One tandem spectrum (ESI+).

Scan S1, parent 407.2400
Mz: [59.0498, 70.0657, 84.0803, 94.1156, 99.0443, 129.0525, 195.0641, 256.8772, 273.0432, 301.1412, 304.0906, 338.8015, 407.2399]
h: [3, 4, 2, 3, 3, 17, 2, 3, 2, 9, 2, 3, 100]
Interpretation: By mass alone: 99.0443 C5H7O2+, 70.0657 C4H8N+, 59.0498 C3H7O+. No confident formula. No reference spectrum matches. Retention 7.8 min.

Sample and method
Organism or sample type: Bathymodiolus azoricus
Acquired on: Q Exactive
Preparation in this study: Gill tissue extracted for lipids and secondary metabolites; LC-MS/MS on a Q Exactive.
Run details: material: gill tissue
Project: Bathymodiolus comp
MassIVE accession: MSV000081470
